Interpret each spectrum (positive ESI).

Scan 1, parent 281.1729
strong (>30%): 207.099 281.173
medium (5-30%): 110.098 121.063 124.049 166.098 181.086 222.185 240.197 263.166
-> Formula: undetermined. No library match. tR 3.7 min.

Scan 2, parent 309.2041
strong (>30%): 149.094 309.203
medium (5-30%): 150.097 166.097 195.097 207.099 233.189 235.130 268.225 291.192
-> Likely formula C16H30O4 ([M+Na]+, ion C16H30NaO4+). This scan alone may not settle the call. Estimated probability 0.83. tR 4.8 min.
Fragment ions: m/z 149.094 C8H14NaO+; m/z 207.099 C10H16NaO3+; m/z 233.189 C16H25O+ (loss of H5NaO3); m/z 235.130 C12H20NaO3+ (loss of C4H10O); m/z 291.192 C16H28NaO3+ (loss of H2O); m/z 309.203 C16H30NaO4+ (precursor)

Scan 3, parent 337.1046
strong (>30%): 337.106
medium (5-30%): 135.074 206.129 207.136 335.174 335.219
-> Tentative composition C18H18NaO5+. tR 5.6 min.

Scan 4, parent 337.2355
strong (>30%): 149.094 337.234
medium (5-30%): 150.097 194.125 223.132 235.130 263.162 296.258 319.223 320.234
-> A weak lead: FA 18:1;O2, C18H34O4, [M+Na]+. Estimated probability 0.52. tR 6.2 min.
Fragment ions: m/z 149.094 C8H14NaO+; m/z 235.130 C12H20NaO3+; m/z 263.162 C14H24NaO3+ (loss of C4H10O); m/z 319.223 C18H32NaO3+ (loss of H2O); m/z 337.234 C18H34NaO4+ (precursor)

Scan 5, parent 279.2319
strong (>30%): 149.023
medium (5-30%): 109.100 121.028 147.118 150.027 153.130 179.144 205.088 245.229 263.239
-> Tentative composition C18H31O2+. This scan alone may not settle the call. Some main peaks are unassigned, so the spectrum may be mixed. tR 6.2 min.

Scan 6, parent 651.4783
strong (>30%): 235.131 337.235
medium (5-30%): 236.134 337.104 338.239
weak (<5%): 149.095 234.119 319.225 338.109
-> Tentative composition C33H67N2O10+. This ion alone may not settle the call. Estimated probability 0.65. tR 6.2 min.

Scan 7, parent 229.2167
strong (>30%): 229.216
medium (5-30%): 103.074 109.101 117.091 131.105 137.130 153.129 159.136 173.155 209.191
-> Ion formula C14H29O2+; adduct and structure open. This scan alone may not settle the call. tR 7.5 min.

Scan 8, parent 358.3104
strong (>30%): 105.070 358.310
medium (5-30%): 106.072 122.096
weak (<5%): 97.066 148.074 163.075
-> Likely formula C24H39NO ([M+H]+, ion C24H40NO+). Estimated probability 0.81. tR 8.7 min.
Fragment ions: m/z 105.070 C8H9+; m/z 122.096 C8H12N+; m/z 358.310 C24H40NO+ (precursor)

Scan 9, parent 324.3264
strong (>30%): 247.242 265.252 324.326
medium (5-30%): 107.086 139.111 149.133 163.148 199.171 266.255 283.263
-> Tentative composition C21H42NO+. This scan alone may not settle the call. Estimated probability 0.85. tR 8.9 min.
Fragment ions: m/z 107.086 C8H11+; m/z 139.111 C9H15O+; m/z 149.133 C11H17+; m/z 163.148 C12H19+; m/z 247.242 C18H31+ (loss of C3H11NO); m/z 265.252 C18H33O+ (loss of C3H9N); m/z 324.326 C21H42NO+ (precursor)

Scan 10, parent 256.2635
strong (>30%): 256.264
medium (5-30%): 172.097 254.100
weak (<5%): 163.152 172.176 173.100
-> Tentative composition C16H34NO+. tR 9.1 min.

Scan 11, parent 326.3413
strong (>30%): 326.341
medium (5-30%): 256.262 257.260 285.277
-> [M+H]+ of C21H43NO; a weak lead is amylamine-C16:0, CCCCCCCCCCCCCCCC(=O)NCCCCC or something close to it. Estimated probability 0.53. tR 9.6 min.
Possible structures for C21H43NO [M+H]+ (probability): N-pentan-3-ylhexadecanamide, CCCCCCCCCCCCCCCC(=O)NC(CC)CC: 5%; amylamine-C16:0, CCCCCCCCCCCCCCCC(=O)NCCCCC: 3%; N-(3-methylbutan-2-yl)hexadecanamide, CCCCCCCCCCCCCCCC(=O)NC(C)C(C)C: 3%; something else: 89%
Fragment ions: m/z 256.262 C16H34NO+ (loss of C5H10); m/z 326.341 C21H44NO+ (precursor)

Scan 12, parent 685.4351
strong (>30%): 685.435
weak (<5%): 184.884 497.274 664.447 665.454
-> Tentative composition C42H63NaO4P+. This ion alone may not settle the call. tR 11.1 min.

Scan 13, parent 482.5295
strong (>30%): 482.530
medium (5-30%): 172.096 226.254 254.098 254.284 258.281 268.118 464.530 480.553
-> Tentative composition C32H68NO+. tR 11.2 min.

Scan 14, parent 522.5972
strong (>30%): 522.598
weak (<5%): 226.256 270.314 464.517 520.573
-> Ion formula C36H76N+; adduct and structure open. Class: Organonitrogen compounds. Estimated probability 0.97. tR 11.4 min.
Fragment ions: m/z 270.314 C18H40N+; m/z 464.517 C32H66N+ (loss of C4H10); m/z 522.598 C36H76N+ (precursor)

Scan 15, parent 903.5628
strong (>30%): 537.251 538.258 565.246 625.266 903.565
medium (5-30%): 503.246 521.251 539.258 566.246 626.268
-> Likely formula C55H74N4O7 ([M+H]+, ion C55H75N4O7+). Estimated probability 0.71. tR 12.2 min.
Possible structures for C55H74N4O7 [M+H]+ (probability): C=Cc1c(C)c2cc3nc(c4c5nc(cc6[nH]c(cc1[nH]2)c(C)c6CC)C(C)=C5C(=O)OC4(O)C(=O)OC)C(CCC(=O)OCC=C(C)CCCC(C)CCCC(C)CCCC(C)C)C3C: 52%; something else: 48%
Fragment ions: m/z 537.251 C32H33N4O4+; m/z 539.258 C38H35O3+; m/z 565.246 C33H33N4O5+; m/z 625.266 C35H37N4O7+; m/z 903.565 C55H75N4O7+ (precursor)

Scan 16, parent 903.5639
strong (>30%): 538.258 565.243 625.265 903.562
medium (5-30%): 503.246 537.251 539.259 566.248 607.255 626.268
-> Likely formula C55H74N4O7 ([M+H]+, ion C55H75N4O7+). Estimated probability 0.71. tR 12.2 min.
Possible structures for C55H74N4O7 [M+H]+ (probability): C=Cc1c(C)c2cc3nc(c4c5nc(cc6[nH]c(cc1[nH]2)c(C)c6CC)C(C)=C5C(=O)OC4(O)C(=O)OC)C(CCC(=O)OCC=C(C)CCCC(C)CCCC(C)CCCC(C)C)C3C: 52%; something else: 48%
Fragment ions: m/z 537.251 C32H33N4O4+; m/z 565.243 C33H33N4O5+; m/z 607.255 C35H35N4O6+; m/z 625.265 C35H37N4O7+; m/z 903.562 C55H75N4O7+ (precursor)

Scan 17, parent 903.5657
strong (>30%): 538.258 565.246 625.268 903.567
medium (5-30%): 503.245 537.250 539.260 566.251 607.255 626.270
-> Likely formula C55H74N4O7 ([M+H]+, ion C55H75N4O7+). Estimated probability 0.72. tR 12.3 min.
Possible structures for C55H74N4O7 [M+H]+ (probability): C=Cc1c(C)c2cc3nc(c4c5nc(cc6[nH]c(cc1[nH]2)c(C)c6CC)C(C)=C5C(=O)OC4(O)C(=O)OC)C(CCC(=O)OCC=C(C)CCCC(C)CCCC(C)CCCC(C)C)C3C: 53%; something else: 47%
Fragment ions: m/z 537.250 C32H33N4O4+; m/z 565.246 C33H33N4O5+; m/z 607.255 C35H35N4O6+; m/z 625.268 C35H37N4O7+; m/z 903.567 C55H75N4O7+ (precursor)

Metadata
Species: Cyanobacteria
MS platform: maXis
Dataset: Cyanobacteria Plate 32 33 34
